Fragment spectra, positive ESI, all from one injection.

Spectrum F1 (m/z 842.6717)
m/z 142.1568|3.3; 158.1502|11.0; 262.2528|4.4 C18H32N+; 263.2396|2.7; 280.2663|7.8 C18H34NO+; 382.3770|2.1; 395.1807|6.5; 396.1793|4.3; 424.3727|2.3; 565.4700|3.9; 565.5120|2.6; 565.5339|7.8; 626.5812|8.2; 644.6151|5.5; 648.6450|10.4 C46H82N+; 662.6099|70.2 C42H80NO4+; 662.6382|19.0; 680.6157|100.0 C42H82NO5+; 680.6522|29.9 C43H86NO4+; 681.6318|4.3; 723.6017|8.8 C40H83O10+; 842.6702|11.9 precursor.
-> Tentatively the lipid HexCer 42:2;O4 (C48H91NO10, [M+H]+). (p = 0.51). RT 704 s.

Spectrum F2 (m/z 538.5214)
m/z 44.0536|5.4; 73.0461|3.5; 267.0179|3.3; 281.0506|20.4; 282.2779|100.0 C18H36NO+; 282.3025|13.6; 283.0459|27.3; 284.0537|10.3; 300.2930|49.1 C18H38NO2+.
-> Tentative composition C34H68NO3+. A better scan would help confirm this. (p = 0.77). RT 705 s.

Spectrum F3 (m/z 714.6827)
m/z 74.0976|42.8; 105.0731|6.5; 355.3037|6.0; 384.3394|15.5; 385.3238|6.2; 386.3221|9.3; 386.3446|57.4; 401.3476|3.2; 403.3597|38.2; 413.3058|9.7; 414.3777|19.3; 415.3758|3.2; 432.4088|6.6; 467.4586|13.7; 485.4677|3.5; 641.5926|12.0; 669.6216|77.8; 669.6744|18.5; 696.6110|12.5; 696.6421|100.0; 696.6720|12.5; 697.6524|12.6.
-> Neutral losses: NH3 to 697.6524, H2O to 696.6720, C2H7N to 669.6216. Low-mass fragments fit 74.0976 C4H12N+. Formula candidates: C47H88NO3+, score 0.47. RT 706 s.

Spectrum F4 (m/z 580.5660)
m/z 256.2620|12.9 C16H34NO+; 306.3142|8.5 C21H40N+; 324.3274|17.0 C21H42NO+; 342.3323|4.6; 544.5400|8.8; 562.5547|100.0 C37H72NO2+ (H2O lost); 563.5651|2.4; 580.5670|35.1 precursor.
-> Tentatively the lipid Cer 37:1;O2 (C37H73NO3, [M+H]+). (p = 0.54). RT 707 s.

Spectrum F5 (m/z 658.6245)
m/z 105.0704|9.7 C8H9+; 358.3112|53.0 C24H40NO+; 375.3375|19.7 C24H43N2O+; 386.3414|54.5 C26H44NO+; 403.3677|20.7 C26H47N2O+; 640.5861|5.6; 641.5960|100.0 C42H77N2O2+ (NH3 lost).
-> Tentative composition C42H80N3O2+. (p = 0.65). RT 707 s.
Ranked candidates for C42H76N2O2 [M+NH4]+: 0.20 CCCCCCCCCCCCCCCCCC(=O)NCc1cccc(CNC(=O)CCCCCCCCCCCCCCC)c1 (in silico) | 0.80 not listed

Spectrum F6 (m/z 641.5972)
m/z 105.0704|22.5 C8H9+; 122.0947|2.5; 266.2444|2.0; 307.2442|3.3; 358.3102|81.9 C24H40NO+; 375.3369|24.2 C24H43N2O+; 385.1313|2.9; 386.3400|100.0 C26H44NO+; 403.3666|25.3 C26H47N2O+; 557.2352|2.4; 602.5638|2.5; 641.5975|99.0 precursor.
-> Ion C42H77N2O2+, likely [M+H]+ of C42H76N2O2; structure open. (p = 0.88). RT 707 s.
Ranked candidates for C42H76N2O2 [M+H]+: 0.21 CCCCCCCCCCCCCCCCCC(=O)NCc1cccc(CNC(=O)CCCCCCCCCCCCCCC)c1 (in silico) | 0.79 not listed

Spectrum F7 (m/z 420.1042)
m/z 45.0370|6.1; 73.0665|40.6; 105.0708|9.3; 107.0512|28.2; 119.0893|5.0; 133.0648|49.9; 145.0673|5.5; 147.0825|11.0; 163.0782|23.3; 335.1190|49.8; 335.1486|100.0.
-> Low-mass fragments fit 105.0708 C8H9+, 73.0665 C4H9O+. RT 708 s.

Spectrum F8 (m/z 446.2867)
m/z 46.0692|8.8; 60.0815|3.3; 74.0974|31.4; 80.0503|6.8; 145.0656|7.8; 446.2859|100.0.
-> Low-mass fragments fit 80.0503 C5H6N+, 74.0974 C4H12N+, 60.0815 C3H10N+. Formula candidates: C26H40NO5+, score 0.13. RT 709 s.

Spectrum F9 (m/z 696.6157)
m/z 100.1105|3.9; 294.2420|7.0 C18H32NO2+; 299.2573|16.0 C18H35O3+; 353.1359|4.9; 364.3529|4.2; 381.3882|14.4; 466.4674|28.3; 484.4735|7.7 C30H62NO3+; 526.4551|24.1; 619.6045|36.7 C41H79O3+ (CH3NO3 lost); 623.6370|5.5; 637.6219|25.6; 647.6331|8.4; 647.6820|8.4; 660.5915|9.5 C42H78NO4+ (2 H2O lost); 665.6572|10.5; 678.5549|6.2; 678.6032|100.0 C42H80NO5+ (H2O lost); 679.5131|4.8; 679.5591|9.1; 679.6254|5.8; 696.6156|54.0 precursor.
-> Tentative composition C42H82NO6+. (p = 0.81). RT 710 s.

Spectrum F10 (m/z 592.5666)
m/z 69.0708|4.6 C5H9+; 81.0694|2.2; 93.0730|2.4; 121.0985|2.1; 270.2792|2.0; 287.2770|3.2; 290.2849|100.0 C20H36N+; 304.2988|39.9 C21H38N+; 305.2621|4.3; 308.2905|17.5; 310.3333|3.3; 311.3122|14.3; 389.3511|3.7; 556.5349|10.3; 556.5601|5.9; 574.5573|81.6 C38H72NO2+ (H2O lost); 574.6002|4.5; 592.5704|6.8 precursor.
-> Tentatively the lipid Cer 38:2;O2 (C38H73NO3, [M+H]+). (p = 0.66). RT 710 s.

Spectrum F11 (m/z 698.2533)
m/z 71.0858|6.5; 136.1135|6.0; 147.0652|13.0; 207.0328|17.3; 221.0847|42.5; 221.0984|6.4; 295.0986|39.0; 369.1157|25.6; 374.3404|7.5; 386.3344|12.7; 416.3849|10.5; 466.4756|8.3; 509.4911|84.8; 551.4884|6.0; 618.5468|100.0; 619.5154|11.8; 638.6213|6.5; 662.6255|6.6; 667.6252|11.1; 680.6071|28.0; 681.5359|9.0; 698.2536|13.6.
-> Low-mass fragments fit 136.1135 C9H14N+, 71.0858 C5H11+. RT 711 s.

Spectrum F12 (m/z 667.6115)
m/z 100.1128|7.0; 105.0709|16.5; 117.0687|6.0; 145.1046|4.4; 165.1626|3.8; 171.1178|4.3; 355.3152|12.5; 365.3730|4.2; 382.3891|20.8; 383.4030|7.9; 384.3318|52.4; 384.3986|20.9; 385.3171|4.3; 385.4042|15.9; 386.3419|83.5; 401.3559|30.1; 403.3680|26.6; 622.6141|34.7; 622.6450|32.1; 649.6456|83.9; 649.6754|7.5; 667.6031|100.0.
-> Low-mass fragments fit 105.0709 C8H9+, 100.1128 C6H14N+. RT 711 s.

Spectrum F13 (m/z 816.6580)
m/z 116.1087|6.4 C6H14NO+; 195.0387|16.5; 280.2643|9.9 C18H34NO+; 381.3874|11.5; 401.3493|7.9; 539.4670|27.4 C33H63O5+; 618.5812|4.9 C40H76NO3+; 622.6188|39.3 C40H80NO3+; 622.6506|9.8 C41H84NO2+; 636.5503|24.8; 636.5813|49.4; 636.6039|76.8 C44H78NO+; 645.6447|20.0; 654.5883|100.0 C43H76NO3+; 654.6180|55.2 C44H80NO2+; 654.6483|10.1; 681.6384|10.3 C43H85O5+; 701.6185|39.1; 798.6014|5.6; 816.6581|11.2 precursor.
-> Ion C46H90NO10+, likely [M+H]+ of C46H89NO10; structure open. (p = 0.77). RT 711 s.

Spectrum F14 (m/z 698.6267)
m/z 147.0662|3.2; 221.0810|9.2; 278.2530|3.0; 279.2198|5.9; 295.1047|7.6; 374.3492|8.6; 386.3347|5.2; 416.3829|3.6; 468.4949|7.7; 509.4857|79.9; 509.5100|18.0; 551.5172|3.1; 618.5482|100.0 C39H72NO4+ (C3H12O2 lost); 619.5092|13.3; 644.5851|13.5 C38H78NO6+ (C4H6 lost); 662.5859|12.6; 662.6139|18.3 C42H80NO4+ (2 H2O lost); 680.5712|4.6; 680.6135|42.7 C42H82NO5+ (H2O lost); 680.6456|26.6; 681.5771|5.8; 698.6239|86.5 precursor.
-> Tentative composition C42H84NO6+. A better scan would help confirm this. (p = 0.79). RT 712 s.

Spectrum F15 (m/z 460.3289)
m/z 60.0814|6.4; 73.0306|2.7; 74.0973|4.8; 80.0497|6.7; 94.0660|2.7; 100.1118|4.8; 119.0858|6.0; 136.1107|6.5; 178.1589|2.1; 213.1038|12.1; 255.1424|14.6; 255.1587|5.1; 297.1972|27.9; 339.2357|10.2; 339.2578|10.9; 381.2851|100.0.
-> Low-mass fragments fit 119.0858 C9H11+, 80.0497 C5H6N+, 60.0814 C3H10N+. RT 713 s.

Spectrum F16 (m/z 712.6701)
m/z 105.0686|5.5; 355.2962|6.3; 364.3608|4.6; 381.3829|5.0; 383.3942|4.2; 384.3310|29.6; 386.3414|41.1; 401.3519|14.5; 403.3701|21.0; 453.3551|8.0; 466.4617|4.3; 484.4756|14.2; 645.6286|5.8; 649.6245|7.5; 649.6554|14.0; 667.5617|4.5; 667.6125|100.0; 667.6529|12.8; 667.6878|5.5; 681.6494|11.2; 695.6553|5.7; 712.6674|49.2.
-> Neutral losses: CH3NO to 667.6529, C2H7N to 667.6125. Formula candidates: C46H86N3O2+, score 0.36. RT 713 s.

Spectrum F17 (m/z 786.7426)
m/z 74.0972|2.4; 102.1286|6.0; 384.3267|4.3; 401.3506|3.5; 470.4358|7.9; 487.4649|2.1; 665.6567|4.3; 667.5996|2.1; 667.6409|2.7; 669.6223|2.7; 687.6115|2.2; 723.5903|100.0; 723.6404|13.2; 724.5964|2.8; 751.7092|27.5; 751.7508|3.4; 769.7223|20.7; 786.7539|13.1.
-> Neutral losses: NH3 to 769.7223, H2O + NH3 to 751.7092. Low-mass fragments fit 102.1286 C6H16N+. RT 714 s.

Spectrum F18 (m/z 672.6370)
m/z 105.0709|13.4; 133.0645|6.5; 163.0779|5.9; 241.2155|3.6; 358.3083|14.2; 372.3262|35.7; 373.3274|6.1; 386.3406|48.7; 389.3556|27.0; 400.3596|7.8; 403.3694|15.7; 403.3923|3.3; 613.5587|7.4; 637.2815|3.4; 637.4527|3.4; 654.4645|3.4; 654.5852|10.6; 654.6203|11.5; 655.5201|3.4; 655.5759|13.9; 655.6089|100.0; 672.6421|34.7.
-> Reads as inorganic or metal-containing ion. A better scan would help confirm this. (p = 0.70). RT 723 s.

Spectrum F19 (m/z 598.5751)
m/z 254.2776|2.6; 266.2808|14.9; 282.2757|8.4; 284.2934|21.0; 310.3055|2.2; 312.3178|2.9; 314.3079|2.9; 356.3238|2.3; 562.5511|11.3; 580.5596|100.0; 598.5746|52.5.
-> The ion is C37H76NO4+. A better scan would help confirm this. RT 726 s.

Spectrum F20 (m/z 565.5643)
m/z 122.0940|5.5; 135.1162|2.9; 147.0794|2.5; 174.1345|2.8; 195.0359|6.4; 247.2411|3.6; 265.2525|8.9 C18H33O+; 281.2958|24.5 C18H37N2+; 282.2794|100.0 C18H36NO+; 283.2661|20.4 C18H35O2+; 299.3054|23.3 C18H39N2O+; 309.3270|27.0 C20H41N2+; 310.3116|80.4 C20H40NO+; 319.2838|3.0; 327.3392|19.4 C20H43N2O+; 335.1310|3.1; 361.3333|3.6; 395.1630|3.3; 445.8126|9.3; 529.5037|4.8; 547.5552|2.9; 565.5681|94.3 precursor.
-> [M+H]+ of C36H72N2O2; probably N-[2-(hexadecanoylamino)ethyl]octadecanamide, CCCCCCCCCCCCCCCCCC(=O)NCCNC(=O)CCCCCCCCCCCCCCC or a near isomer. (p = 0.71). RT 731 s.
Ranked candidates for C36H72N2O2 [M+H]+: 0.71 N-[2-(hexadecanoylamino)ethyl]octadecanamide, CCCCCCCCCCCCCCCCCC(=O)NCCNC(=O)CCCCCCCCCCCCCCC | 0.29 not listed

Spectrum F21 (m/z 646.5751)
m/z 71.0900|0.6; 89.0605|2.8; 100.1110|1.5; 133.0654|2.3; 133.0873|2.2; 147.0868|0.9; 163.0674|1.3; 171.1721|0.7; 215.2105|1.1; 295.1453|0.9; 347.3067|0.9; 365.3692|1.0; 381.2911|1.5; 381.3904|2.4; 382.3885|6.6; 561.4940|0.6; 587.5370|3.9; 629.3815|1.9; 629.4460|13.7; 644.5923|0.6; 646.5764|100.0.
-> The ion is C39H77NNaO4+. This ion alone may not settle the call. RT 733 s.

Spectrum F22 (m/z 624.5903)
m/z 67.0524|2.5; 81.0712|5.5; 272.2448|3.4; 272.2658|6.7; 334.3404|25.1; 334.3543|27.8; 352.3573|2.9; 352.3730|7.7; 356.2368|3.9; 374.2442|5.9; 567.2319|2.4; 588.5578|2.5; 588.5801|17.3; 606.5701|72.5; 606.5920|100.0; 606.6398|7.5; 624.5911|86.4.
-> The ion is C39H78NO4+. A better scan would help confirm this. Much of the strong signal is not assigned to this ion. RT 734 s.

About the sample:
Source given for the study: unidentified soil organisms
MS platform: TripleTOF 5600
Sample: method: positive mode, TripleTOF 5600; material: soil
Title: Nitrogen deposition soil samples
MassIVE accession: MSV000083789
